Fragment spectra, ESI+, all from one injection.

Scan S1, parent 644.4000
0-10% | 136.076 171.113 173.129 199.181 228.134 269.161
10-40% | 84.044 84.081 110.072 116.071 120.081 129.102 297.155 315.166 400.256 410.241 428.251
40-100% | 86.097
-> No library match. Formula: undetermined. Fragments with one fitting formula: 173.129 C8H17N2O2+, 171.113 C8H15N2O2+, 136.076 C8H10NO+, 129.102 C6H13N2O+, 120.081 C8H10N+, 116.071 C5H10NO2+, 110.072 C5H8N3+, 86.097 C5H12N+, 84.081 C5H10N+, 84.044 C4H6NO+. Elutes at 5.2 min.

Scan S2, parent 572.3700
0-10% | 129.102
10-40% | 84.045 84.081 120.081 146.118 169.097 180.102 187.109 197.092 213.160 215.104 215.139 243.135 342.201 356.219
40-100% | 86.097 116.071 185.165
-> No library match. Formula: undetermined. Fragments with one fitting formula: 169.097 C8H13N2O2+, 146.118 C7H16NO2+, 129.102 C6H13N2O+, 120.081 C8H10N+, 116.071 C5H10NO2+, 86.097 C5H12N+, 84.081 C5H10N+, 84.045 C4H6NO+. Elutes at 5.9 min.

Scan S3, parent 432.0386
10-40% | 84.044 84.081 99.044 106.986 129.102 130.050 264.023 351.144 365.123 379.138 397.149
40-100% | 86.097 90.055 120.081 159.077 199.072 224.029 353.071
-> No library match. Formula: undetermined. Fragments with one fitting formula: 159.077 C6H11N2O3+, 130.050 C5H8NO3+, 129.102 C6H13N2O+, 120.081 C8H10N+, 99.044 C5H7O2+, 90.055 C3H8NO2+, 86.097 C5H12N+, 84.081 C5H10N+, 84.044 C4H6NO+. Elutes at 5.0 min.

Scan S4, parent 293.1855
0-10% | 129.055 163.075 252.050 293.185 [C16H25N2O3+ precursor]
40-100% | 86.097 [C5H12N+] 120.081 [C8H10N+] 180.102 [C10H14NO2+]
-> Likely COC(=O)C(Cc1ccccc1)NC(=O)C(N)CC(C)C or a close isomer (C16H24N2O3, [M+H]+). Elutes at 5.2 min.
Structure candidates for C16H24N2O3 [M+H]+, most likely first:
- COC(=O)C(Cc1ccccc1)NC(=O)C(N)CC(C)C: 70%
- not listed: 30%

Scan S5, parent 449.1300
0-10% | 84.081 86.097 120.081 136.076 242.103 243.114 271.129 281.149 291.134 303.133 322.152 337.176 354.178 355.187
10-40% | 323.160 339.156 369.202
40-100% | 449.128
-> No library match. Formula: undetermined. Fragments with one fitting formula: 136.076 C8H10NO+, 120.081 C8H10N+, 86.097 C5H12N+, 84.081 C5H10N+. Elutes at 5.2 min.

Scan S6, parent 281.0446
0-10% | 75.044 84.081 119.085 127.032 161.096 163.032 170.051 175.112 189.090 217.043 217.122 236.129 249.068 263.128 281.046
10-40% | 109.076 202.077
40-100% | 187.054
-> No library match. Candidate ion formulas, none certain: C16H9O5+ (27% of fragment height). Fragments with one fitting formula: 109.076 C6H9N2+. Elutes at 5.2 min.

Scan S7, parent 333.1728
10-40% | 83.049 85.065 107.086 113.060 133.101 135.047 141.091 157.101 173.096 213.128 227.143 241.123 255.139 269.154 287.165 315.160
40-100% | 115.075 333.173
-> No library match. Formula: undetermined. Fragments with one fitting formula: 157.101 C12H13+, 141.091 C8H13O2+, 133.101 C10H13+, 115.075 C6H11O2+, 113.060 C6H9O2+, 107.086 C8H11+, 85.065 C5H9O+, 83.049 C5H7O+. Elutes at 6.2 min.

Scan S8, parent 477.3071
0-10% | 104.052 109.065 [C7H9O+] 136.076 [C8H10NO+] 166.087 [C9H12NO2+] 171.150 [C9H19N2O+] 173.095 [C12H13O+] 447.346
10-40% | 84.045 [C4H6NO+] 84.081 [C5H10N+] 110.071 [C5H8N3+] 116.071 [C5H10NO2+] 120.081 [C8H10N+] 129.102 [C6H13N2O+] 146.118 [C7H16NO2+] 185.165 [C10H21N2O+] 213.160 [C11H21N2O2+] 265.154 [C14H21N2O3+]
40-100% | 86.097 [C5H12N+]
-> C25H41N4O5+; most likely C25H40N4O5 as [M+H]+. No structure assigned. Elutes at 5.4 min.
Structure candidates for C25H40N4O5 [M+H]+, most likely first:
- CC(C)CC(N)C(=O)NC(C(=O)NC(C(=O)NC(Cc1ccccc1)C(=O)O)C(C)C)C(C)C (in silico): 11%
- not listed: 89%

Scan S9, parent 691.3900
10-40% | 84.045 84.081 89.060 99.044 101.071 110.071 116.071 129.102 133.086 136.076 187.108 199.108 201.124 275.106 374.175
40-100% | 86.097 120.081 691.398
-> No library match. Formula: undetermined. Fragments with one fitting formula: 136.076 C8H10NO+, 133.086 C6H13O3+, 129.102 C6H13N2O+, 120.081 C8H10N+, 116.071 C5H10NO2+, 110.071 C5H8N3+, 101.071 C4H9N2O+, 99.044 C5H7O2+, 89.060 C4H9O2+, 86.097 C5H12N+, 84.081 C5H10N+, 84.045 C4H6NO+. Elutes at 4.9 min.

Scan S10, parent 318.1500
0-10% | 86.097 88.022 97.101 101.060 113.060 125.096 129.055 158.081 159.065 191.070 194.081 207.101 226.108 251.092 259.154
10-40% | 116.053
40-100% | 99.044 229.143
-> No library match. Formula: undetermined. Fragments with one fitting formula: 159.065 C7H11O4+, 129.055 C6H9O3+, 101.060 C5H9O2+, 99.044 C5H7O2+. Elutes at 5.4 min.

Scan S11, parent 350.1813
0-10% | 81.070 [C6H9+] 95.086 [C7H11+] 101.060 [C5H9O2+] 119.085 [C9H11+] 129.055 [C6H9O3+] 170.081 [C8H12NO3+] 179.143 [C12H19O+] 198.076 232.170 290.140 315.158 318.135 332.153 333.133 333.170
10-40% | 111.044 [C6H7O2+] 115.039 [C5H7O3+]
40-100% | 187.097 [C9H15O4+]
-> Tentative composition C15H28NO8+. Another ion of the same compound would help confirm this. Elutes at 6.2 min.

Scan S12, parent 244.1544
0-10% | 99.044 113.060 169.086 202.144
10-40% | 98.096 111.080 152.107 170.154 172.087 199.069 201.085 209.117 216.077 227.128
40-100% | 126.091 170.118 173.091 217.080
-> Tentative composition C12H22NO4+. Elutes at 5.2 min.

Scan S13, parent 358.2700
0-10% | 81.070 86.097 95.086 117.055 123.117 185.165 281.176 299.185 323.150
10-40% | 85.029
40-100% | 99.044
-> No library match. Candidate ion formulas, none certain: C18H36N3O4+ (74% of fragment height). Fragments with one fitting formula: 99.044 C5H7O2+, 85.029 C4H5O2+, 81.070 C6H9+. Elutes at 5.8 min.

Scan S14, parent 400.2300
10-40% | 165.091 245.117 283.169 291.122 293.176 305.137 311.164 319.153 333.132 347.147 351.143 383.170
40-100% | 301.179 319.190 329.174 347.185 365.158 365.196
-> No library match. Formula: undetermined. Elutes at 6.0 min.

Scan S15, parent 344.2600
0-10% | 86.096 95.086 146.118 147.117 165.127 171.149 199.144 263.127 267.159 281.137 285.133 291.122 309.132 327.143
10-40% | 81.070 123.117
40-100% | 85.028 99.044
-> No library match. Formula: undetermined. Fragments with one fitting formula: 165.127 C11H17O+, 147.117 C11H15+, 123.117 C9H15+, 99.044 C5H7O2+, 86.096 C5H12N+, 85.028 C4H5O2+, 81.070 C6H9+. Elutes at 5.2 min.

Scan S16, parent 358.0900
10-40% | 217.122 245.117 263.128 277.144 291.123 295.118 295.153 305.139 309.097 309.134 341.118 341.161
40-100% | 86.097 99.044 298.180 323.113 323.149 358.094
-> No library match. Formula: undetermined. Fragments with one fitting formula: 99.044 C5H7O2+, 86.097 C5H12N+. Elutes at 5.4 min.

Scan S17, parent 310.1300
0-10% | 84.081 86.097 [C5H12N+] 87.044 [C4H7O2+] 120.081 [C8H10N+] 137.060 179.070 [C10H11O3+] 196.097 278.104 292.120 310.130 [C15H20NO6+ precursor]
10-40% | 115.039 [C5H7O3+] 136.076 [C8H10NO+] 190.123 [C12H16NO+] 218.083 250.107 [C13H16NO4+]
40-100% | 218.118 [C13H16NO2+] 246.113 [C14H16NO3+] 278.138
-> [M+H]+ of C15H19NO6; a weak lead is COC(=O)CCC(=O)NC(Cc1ccc(O)cc1)C(=O)OC or something close to it. Elutes at 5.0 min.

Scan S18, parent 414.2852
0-10% | 91.054 [C7H7+] 93.070 [C7H9+] 99.081 [C6H11O+] 107.086 [C8H11+] 109.065 [C7H9O+] 133.101 [C10H13+] 161.133 [C12H17+] 179.143 [C12H19O+] 301.145 347.152 397.193
10-40% | 81.070 [C6H9+] 95.086 [C7H11+] 119.086 [C9H11+] 361.167 379.178
40-100% | 99.044 [C5H7O2+] 414.287 [C22H40NO6+ precursor]
-> Tentative composition C22H40NO6+. Elutes at 6.2 min.

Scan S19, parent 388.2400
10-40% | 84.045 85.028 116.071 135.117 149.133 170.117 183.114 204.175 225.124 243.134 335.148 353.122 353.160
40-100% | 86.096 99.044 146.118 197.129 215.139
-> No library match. Formula: undetermined. Fragments with one fitting formula: 170.117 C9H16NO2+, 149.133 C11H17+, 146.118 C7H16NO2+, 135.117 C10H15+, 116.071 C5H10NO2+, 99.044 C5H7O2+, 86.096 C5H12N+, 85.028 C4H5O2+, 84.045 C4H6NO+. Elutes at 5.3 min.

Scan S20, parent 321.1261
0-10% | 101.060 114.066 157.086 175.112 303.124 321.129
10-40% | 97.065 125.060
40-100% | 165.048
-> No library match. Candidate ion formulas, none certain: C16H21N2O3S+ (80% of fragment height). Fragments with one fitting formula: 125.060 C7H9O2+, 114.066 C4H8N3O+, 97.065 C6H9O+. Elutes at 5.6 min.

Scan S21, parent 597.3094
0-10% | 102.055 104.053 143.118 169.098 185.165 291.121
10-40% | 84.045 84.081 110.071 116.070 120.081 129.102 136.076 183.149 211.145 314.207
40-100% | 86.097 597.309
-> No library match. Candidate ion formulas, none certain: C23H45N6O12+ (97% of fragment height). Fragments with one fitting formula: 169.098 C8H13N2O2+, 143.118 C7H15N2O+, 136.076 C8H10NO+, 129.102 C6H13N2O+, 120.081 C8H10N+, 116.070 C5H10NO2+, 110.071 C5H8N3+, 102.055 C4H8NO2+, 86.097 C5H12N+, 84.081 C5H10N+, 84.045 C4H6NO+. Elutes at 5.1 min.

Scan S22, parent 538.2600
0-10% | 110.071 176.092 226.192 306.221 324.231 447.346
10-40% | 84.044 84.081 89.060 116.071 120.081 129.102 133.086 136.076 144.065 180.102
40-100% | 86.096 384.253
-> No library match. Formula: undetermined. Fragments with one fitting formula: 144.065 C6H10NO3+, 136.076 C8H10NO+, 133.086 C6H13O3+, 129.102 C6H13N2O+, 120.081 C8H10N+, 116.071 C5H10NO2+, 110.071 C5H8N3+, 89.060 C4H9O2+, 86.096 C5H12N+, 84.081 C5H10N+, 84.044 C4H6NO+. Elutes at 5.7 min.

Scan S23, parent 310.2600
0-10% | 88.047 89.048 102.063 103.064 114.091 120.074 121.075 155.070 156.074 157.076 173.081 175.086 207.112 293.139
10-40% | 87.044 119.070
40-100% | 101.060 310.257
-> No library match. Formula: undetermined. Fragments with one fitting formula: 101.060 C5H9O2+, 87.044 C4H7O2+. Elutes at 6.2 min.

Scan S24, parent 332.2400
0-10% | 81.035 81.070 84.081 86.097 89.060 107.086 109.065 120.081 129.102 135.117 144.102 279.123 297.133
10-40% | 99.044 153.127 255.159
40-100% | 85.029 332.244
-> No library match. Formula: undetermined. Fragments with one fitting formula: 135.117 C10H15+, 99.044 C5H7O2+, 86.097 C5H12N+, 85.029 C4H5O2+. Elutes at 4.9 min.

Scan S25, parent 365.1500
0-10% | 86.097 [C5H12N+] 171.117 [C13H15+] 173.096 [C12H13O+] 187.112 [C13H15O+] 199.112 [C14H15O+] 227.107 [C15H15O2+] 241.123 [C16H17O2+] 255.138 [C17H19O2+] 287.128 [C17H19O4+] 301.144 319.154 331.108 [C20H15N2O3+] 335.103 [C19H15N2O4+] 347.148 347.190
10-40% | 349.118 [C20H17N2O4+] 350.127 [C20H18N2O4+•]
40-100% | 365.151 [C21H21N2O4+ precursor]
-> C21H21N2O4+; most likely C21H20N2O4 as [M+H]+. No structure assigned. Elutes at 5.9 min.

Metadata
Source given for the study: environmental samples
MS platform: Q Exactive
Preparation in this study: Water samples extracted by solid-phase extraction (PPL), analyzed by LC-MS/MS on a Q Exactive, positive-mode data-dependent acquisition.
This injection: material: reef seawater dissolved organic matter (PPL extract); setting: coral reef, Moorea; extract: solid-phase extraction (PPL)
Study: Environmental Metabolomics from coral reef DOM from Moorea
